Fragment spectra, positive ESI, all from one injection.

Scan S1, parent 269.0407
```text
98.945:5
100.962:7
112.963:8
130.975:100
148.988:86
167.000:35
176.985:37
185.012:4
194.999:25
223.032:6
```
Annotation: Reads as inorganic or metal-containing ion. Retention time: 114 s.

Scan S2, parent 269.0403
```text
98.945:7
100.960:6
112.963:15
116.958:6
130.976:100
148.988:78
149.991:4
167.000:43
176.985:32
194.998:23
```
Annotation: Reads as inorganic or metal-containing ion. Retention time: 122 s.

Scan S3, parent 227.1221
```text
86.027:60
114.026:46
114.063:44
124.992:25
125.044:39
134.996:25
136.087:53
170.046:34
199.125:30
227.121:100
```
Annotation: Possibly a dimer of the ion at 114.063. Retention time: 123 s.

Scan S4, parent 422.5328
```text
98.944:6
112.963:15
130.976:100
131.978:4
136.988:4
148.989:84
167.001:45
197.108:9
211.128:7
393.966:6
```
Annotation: Reads as inorganic or metal-containing ion. Retention time: 118 s.

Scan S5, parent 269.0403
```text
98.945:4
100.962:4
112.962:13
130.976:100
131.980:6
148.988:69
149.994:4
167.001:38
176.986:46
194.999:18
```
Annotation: Reads as inorganic or metal-containing ion. Retention time: 116 s.

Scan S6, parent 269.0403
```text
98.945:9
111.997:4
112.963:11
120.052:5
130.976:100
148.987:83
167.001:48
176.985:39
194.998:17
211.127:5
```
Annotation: Reads as inorganic or metal-containing ion. Retention time: 125 s.

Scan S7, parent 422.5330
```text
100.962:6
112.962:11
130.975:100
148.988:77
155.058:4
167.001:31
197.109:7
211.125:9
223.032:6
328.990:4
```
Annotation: Reads as inorganic or metal-containing ion. Retention time: 117 s.

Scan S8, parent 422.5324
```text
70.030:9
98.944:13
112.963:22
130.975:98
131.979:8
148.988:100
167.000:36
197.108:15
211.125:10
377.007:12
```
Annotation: Reads as inorganic or metal-containing ion. Retention time: 123 s.

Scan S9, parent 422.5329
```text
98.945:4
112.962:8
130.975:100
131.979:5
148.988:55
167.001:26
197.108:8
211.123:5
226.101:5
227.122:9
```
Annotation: Reads as inorganic or metal-containing ion. Retention time: 121 s.

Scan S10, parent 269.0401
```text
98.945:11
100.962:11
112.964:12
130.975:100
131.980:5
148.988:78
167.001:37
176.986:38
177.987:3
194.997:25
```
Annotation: Reads as inorganic or metal-containing ion. Retention time: 118 s.

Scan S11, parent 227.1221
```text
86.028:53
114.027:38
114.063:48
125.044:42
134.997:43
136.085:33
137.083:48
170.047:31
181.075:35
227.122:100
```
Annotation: Possibly a dimer of the ion at 114.063. Retention time: 122 s.

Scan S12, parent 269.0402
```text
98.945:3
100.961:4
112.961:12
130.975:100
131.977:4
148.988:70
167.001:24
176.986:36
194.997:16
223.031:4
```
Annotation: Reads as inorganic or metal-containing ion. Retention time: 120 s.

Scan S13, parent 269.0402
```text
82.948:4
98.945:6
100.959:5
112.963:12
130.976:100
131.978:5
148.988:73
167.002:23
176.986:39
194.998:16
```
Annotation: Reads as inorganic or metal-containing ion. Retention time: 123 s.

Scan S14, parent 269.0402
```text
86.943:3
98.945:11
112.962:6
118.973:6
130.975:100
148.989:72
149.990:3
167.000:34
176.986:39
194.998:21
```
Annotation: Reads as inorganic or metal-containing ion. Retention time: 113 s.

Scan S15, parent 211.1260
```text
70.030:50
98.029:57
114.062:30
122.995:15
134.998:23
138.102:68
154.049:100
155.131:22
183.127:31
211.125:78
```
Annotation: No confident match or formula. Retention time: 115 s.

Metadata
Organism or sample type: Staphylococcus sp.
Instrument: impact HD
Medium: TSB
Material: culture extract of skin isolate
Extract: SPE HLB, 100% MeOH elution
Setting: human skin isolate
Project: Human Skin Microbiome Isolates
Keywords: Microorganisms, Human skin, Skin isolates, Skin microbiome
